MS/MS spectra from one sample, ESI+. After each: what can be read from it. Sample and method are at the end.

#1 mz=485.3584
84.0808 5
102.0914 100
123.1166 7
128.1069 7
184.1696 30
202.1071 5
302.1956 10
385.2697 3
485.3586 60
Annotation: Likely CC1(C)CC(OC(=O)CCC(=O)OC2CC(C)(C)N(CCO)C(C)(C)C2)CC(C)(C)N1CCO (C26H48N2O6, [M+H]+). Class: Piperidines. Elutes at 92 s.
Peak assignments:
- 84.0808: C5H10N+ tetrahydropyridinium (piperidine type)
- 102.0914: C5H12NO+
- 123.1166: C9H15+
- 128.1069: C7H14NO+
- 184.1696: C11H22NO+ (piece *C1CC(C)(C)N(CCO)C(C)(C)C1)
- 202.1071: C9H16NO4+
- 302.1956: C15H28NO5+ (piece *OC(=O)CCC(=O)OC1CC(C)(C)N(CCO)C(C)(C)C1)
- 485.3586: C26H49N2O6+ (precursor)
Candidates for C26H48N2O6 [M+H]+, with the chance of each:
- 0.72 CC1(C)CC(OC(=O)CCC(=O)OC2CC(C)(C)N(CCO)C(C)(C)C2)CC(C)(C)N1CCO
- 0.04 CCON1C(C)(C)CC(OC(=O)CCC(=O)OC2CC(C)(C)N(OCC)C(C)(C)C2)CC1(C)C
- 0.24 not listed

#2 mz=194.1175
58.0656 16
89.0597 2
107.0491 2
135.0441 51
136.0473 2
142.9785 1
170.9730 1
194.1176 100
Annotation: Likely formula C11H16NO2 ([M]+, ion C11H16NO2+). Elutes at 93 s.
Peak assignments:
- 58.0656: C3H8N+
- 107.0491: C7H7O+ (C4H9NO lost)
- 135.0441: C8H7O2+ (C3H9N lost)
- 194.1176: C11H16NO2+ (precursor)
Candidates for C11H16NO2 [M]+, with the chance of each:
- 0.57 (4-carboxyphenyl)methyl-trimethylazanium, C[N+](C)(C)Cc1ccc(C(=O)O)cc1
- 0.06 (3-carboxyphenyl)methyl-trimethylazanium, C[N+](C)(C)Cc1cccc(C(=O)O)c1
- 0.37 not listed

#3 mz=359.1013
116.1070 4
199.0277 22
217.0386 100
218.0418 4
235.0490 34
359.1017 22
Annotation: Tentative formulas, best first: C13H19N4O6S+, score 0.11. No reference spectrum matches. Elutes at 94 s.

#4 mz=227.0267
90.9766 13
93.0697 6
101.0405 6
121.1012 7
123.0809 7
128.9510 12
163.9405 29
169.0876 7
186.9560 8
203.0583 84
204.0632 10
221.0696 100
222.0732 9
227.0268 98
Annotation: Reads as inorganic or metal-containing ion. A better scan would help confirm this. Elutes at 95 s.

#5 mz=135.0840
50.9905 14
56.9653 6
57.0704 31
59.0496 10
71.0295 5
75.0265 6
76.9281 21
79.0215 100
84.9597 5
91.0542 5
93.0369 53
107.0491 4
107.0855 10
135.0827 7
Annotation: Likely formula C6H14OS ([M+H]+, ion C6H15OS+). Elutes at 96 s.
Peak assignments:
- 50.9905: H3OS+ (C6H12 lost)
- 57.0704: C4H9+ (C2H6OS lost)
- 59.0496: C3H7O+ (C3H8S lost)
- 75.0265: C3H7S+ (C3H8O lost)
- 79.0215: C2H7OS+ (C4H8 lost)
- 93.0369: C3H9OS+ (C3H6 lost)
- 135.0827: C6H15OS+ (precursor)

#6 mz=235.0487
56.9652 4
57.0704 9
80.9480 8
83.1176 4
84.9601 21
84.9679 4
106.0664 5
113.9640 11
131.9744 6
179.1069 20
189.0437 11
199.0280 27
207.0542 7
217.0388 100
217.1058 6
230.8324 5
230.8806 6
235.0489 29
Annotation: Reads as metal adduct ion. Elutes at 96 s.

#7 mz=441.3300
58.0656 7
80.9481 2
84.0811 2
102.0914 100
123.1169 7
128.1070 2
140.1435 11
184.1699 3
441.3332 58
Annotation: Likely formula C24H44N2O5 ([M+H]+, ion C24H45N2O5+). Class: Piperidines. Elutes at 96 s.
Peak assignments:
- 58.0656: C3H8N+
- 102.0914: C5H12NO+
- 123.1169: C9H15+
- 140.1435: C9H18N+
- 441.3332: C24H45N2O5+ (precursor)
Candidates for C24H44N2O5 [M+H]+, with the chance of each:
- 0.16 CC1(C)CC(OC(=O)CCC(=O)OC2CC(C)(C)N(CCO)C(C)(C)C2)CC(C)(C)N1 (in silico)
- 0.84 not listed

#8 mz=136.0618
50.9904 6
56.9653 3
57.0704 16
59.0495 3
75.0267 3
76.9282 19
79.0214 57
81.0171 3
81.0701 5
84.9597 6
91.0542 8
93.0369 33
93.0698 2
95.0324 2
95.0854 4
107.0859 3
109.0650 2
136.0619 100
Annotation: Best ion formula, uncertain: C5H6N5+. Some main peaks are unassigned, so the spectrum may be mixed. Elutes at 97 s.

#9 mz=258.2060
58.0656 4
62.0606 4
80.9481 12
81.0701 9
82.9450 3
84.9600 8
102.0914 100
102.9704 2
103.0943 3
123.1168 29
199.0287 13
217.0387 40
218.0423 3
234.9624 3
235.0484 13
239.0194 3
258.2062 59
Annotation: Composition C14H28NO3+; not identified further. A better scan would help confirm this. Elutes at 97 s.
Peak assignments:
- 58.0656: C3H8N+
- 62.0606: C2H8NO+
- 81.0701: C6H9+
- 102.0914: C5H12NO+
- 123.1168: C9H15+
- 258.2062: C14H28NO3+ (precursor)

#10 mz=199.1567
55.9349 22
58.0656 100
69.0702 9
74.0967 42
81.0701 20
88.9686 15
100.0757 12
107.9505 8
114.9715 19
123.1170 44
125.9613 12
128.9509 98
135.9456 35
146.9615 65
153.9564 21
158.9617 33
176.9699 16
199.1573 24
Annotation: Low-mass fragments fit 123.1170 C9H15+, 74.0967 C4H12N+, 58.0656 C3H8N+. No confident formula. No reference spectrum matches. Elutes at 98 s.

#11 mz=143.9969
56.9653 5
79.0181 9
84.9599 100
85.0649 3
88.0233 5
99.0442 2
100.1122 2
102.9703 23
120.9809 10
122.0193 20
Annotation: Reads as inorganic or metal-containing ion. Elutes at 98 s.

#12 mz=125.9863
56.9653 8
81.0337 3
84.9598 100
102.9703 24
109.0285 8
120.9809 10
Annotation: Probably not a sample metabolite as such: calcium adduct ion, CaC3H4NO2+. Elutes at 98 s.

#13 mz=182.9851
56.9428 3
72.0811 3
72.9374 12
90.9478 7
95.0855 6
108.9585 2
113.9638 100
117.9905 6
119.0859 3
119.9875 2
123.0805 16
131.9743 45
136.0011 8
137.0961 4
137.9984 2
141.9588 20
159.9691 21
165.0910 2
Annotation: Reads as inorganic or metal-containing ion. Elutes at 101 s.

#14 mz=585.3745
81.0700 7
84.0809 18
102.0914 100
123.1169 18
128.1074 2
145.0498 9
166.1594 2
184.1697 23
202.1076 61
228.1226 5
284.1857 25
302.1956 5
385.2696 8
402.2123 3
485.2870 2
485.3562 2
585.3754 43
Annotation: Best ion formula, uncertain: C30H53N2O9+. Elutes at 102 s.
Peak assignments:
- 81.0700: C6H9+
- 84.0809: C5H10N+
- 102.0914: C5H12NO+
- 123.1169: C9H15+
- 145.0498: C6H9O4+
- 184.1697: C11H22NO+
- 202.1076: C9H16NO4+
- 228.1226: C11H18NO4+
- 284.1857: C15H26NO4+
- 302.1956: C15H28NO5+
- 385.2696: C20H37N2O5+
- 585.3754: C30H53N2O9+ (precursor)
Candidates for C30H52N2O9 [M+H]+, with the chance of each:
- 0.10 CC1(C)CC(OC(=O)CCC(=O)OC2CC(C)(C)N(CCOC(=O)CCC(=O)O)C(C)(C)C2)CC(C)(C)N1CCO (in silico)
- 0.90 not listed

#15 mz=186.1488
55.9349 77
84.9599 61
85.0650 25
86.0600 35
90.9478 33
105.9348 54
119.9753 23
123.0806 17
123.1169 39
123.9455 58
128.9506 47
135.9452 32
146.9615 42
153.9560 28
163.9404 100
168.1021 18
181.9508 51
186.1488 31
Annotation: Composition C10H20NO2+; not identified further. Some main peaks are unassigned, so the spectrum may be mixed. Elutes at 102 s.

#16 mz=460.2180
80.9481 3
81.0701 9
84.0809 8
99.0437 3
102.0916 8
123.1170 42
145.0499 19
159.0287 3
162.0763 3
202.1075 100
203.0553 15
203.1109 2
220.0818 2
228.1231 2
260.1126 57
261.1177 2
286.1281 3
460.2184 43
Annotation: Best ion formula, uncertain: C21H34NO10+. Elutes at 103 s.
Peak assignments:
- 81.0701: C6H9+
- 84.0809: C5H10N+
- 102.0916: C5H12NO+
- 123.1170: C9H15+
- 145.0499: C6H9O4+
- 202.1075: C9H16NO4+
- 203.0553: C8H11O6+
- 260.1126: C11H18NO6+
- 460.2184: C21H34NO10+ (precursor)
Candidates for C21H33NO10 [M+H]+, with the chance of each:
- 0.11 CC1(C)CC(OC(=O)CCC(=O)O)CC(C)(C)N1CCOC(=O)CCC(=O)OCC(=O)O (in silico)
- 0.89 not listed

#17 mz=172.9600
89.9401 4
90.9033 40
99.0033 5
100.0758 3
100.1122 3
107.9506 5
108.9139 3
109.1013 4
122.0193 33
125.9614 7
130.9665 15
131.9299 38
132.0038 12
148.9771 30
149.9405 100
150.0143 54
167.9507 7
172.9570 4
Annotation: Reads as inorganic or metal-containing ion. Elutes at 104 s.

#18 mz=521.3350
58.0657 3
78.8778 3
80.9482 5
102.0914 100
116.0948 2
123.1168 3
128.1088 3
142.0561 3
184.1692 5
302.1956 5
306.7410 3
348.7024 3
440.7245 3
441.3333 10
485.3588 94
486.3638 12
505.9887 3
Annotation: Losses from the precursor: HCl to 485.3588. Low-mass fragments fit 102.0914 C5H12NO+. No confident formula. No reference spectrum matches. Elutes at 105 s.

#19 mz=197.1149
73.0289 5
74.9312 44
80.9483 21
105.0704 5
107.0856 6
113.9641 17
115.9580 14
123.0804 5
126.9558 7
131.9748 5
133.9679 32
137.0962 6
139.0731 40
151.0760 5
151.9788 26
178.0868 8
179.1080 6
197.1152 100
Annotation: Best ion formula, uncertain: C9H18NaO3+. This spectrum alone may not be enough to confirm it. Some main peaks are unassigned, so the spectrum may be mixed. Elutes at 106 s.

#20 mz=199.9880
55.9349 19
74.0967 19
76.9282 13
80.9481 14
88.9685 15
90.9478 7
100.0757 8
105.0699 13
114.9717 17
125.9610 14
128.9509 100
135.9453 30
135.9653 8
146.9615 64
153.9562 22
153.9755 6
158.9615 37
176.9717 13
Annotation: Reads as inorganic or metal-containing ion. Elutes at 106 s.

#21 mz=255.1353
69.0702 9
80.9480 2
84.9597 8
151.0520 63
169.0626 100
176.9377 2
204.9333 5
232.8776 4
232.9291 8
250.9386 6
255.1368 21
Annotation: Low-mass fragments fit 69.0702 C5H9+. Tentative formulas, best first: C10H24O5P+, score 0.36. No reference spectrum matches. Elutes at 106 s.

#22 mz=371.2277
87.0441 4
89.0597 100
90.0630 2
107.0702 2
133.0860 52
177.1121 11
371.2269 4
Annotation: Likely Octaethylene glycol, OCCOCCOCCOCCOCCOCCOCCOCCO (C16H34O9, [M+H]+). Class: Organooxygen compounds. Elutes at 107 s.
Peak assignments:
- 89.0597: C4H9O2+ (piece *CCOCCO)
- 133.0860: C6H13O3+ (piece *CCOCCOCCO)
- 177.1121: C8H17O4+ (piece *CCOCCOCCOCCO)
- 371.2269: C16H35O9+ (precursor)
Candidates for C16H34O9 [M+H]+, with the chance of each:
- 0.74 Octaethylene glycol, OCCOCCOCCOCCOCCOCCOCCOCCO
- 0.26 not listed

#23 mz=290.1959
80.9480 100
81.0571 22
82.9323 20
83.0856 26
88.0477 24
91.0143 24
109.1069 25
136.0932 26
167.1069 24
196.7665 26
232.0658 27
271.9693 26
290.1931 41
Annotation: Best ion formula, uncertain: C14H28NO5+. A better scan would help confirm this. Elutes at 108 s.

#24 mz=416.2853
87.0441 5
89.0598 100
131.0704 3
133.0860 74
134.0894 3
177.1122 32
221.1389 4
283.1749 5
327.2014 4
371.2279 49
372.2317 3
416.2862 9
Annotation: Likely formula C18H38O9 ([M+NH4]+, ion C18H42NO9+). Class: Organooxygen compounds. Elutes at 108 s.
Peak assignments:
- 87.0441: C4H7O2+
- 89.0598: C4H9O2+
- 133.0860: C6H13O3+
- 177.1122: C8H17O4+
- 283.1749: C12H27O7+
- 371.2279: C16H35O9+ (C2H7N lost)
- 416.2862: C18H42NO9+ (precursor)
Candidates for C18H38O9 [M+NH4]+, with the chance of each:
- 0.41 3,6,9,12,15,18,21,24-octaoxahexacosan-1-ol, CCOCCOCCOCCOCCOCCOCCOCCOCCO
- 0.59 not listed

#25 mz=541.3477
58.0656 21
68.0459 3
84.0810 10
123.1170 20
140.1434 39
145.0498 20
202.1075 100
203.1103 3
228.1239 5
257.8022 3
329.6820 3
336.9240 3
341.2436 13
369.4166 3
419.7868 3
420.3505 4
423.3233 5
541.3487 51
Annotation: Likely formula C28H48N2O8 ([M+H]+, ion C28H49N2O8+). Elutes at 108 s.
Peak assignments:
- 58.0656: C3H8N+
- 84.0810: C5H10N+
- 123.1170: C9H15+
- 140.1434: C9H18N+
- 145.0498: C6H9O4+
- 202.1075: C9H16NO4+
- 228.1239: C11H18NO4+
- 341.2436: C18H33N2O4+
- 423.3233: C24H43N2O4+
- 541.3487: C28H49N2O8+ (precursor)
Candidates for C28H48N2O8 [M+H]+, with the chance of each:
- 0.16 CC1(C)CC(OC(=O)CCC(=O)OCCOC(=O)CCC(=O)OC2CC(C)(C)NC(C)(C)C2)CC(C)(C)N1 (in silico)
- 0.84 not listed

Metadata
Source given for the study: environmental samples
Mass spectrometer: Q Exactive
Preparation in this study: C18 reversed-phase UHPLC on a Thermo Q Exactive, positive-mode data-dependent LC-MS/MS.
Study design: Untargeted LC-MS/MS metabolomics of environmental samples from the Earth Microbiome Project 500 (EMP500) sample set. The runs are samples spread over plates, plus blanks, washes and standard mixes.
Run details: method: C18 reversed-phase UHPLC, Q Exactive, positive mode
Study: EMP 500 Metabolomics
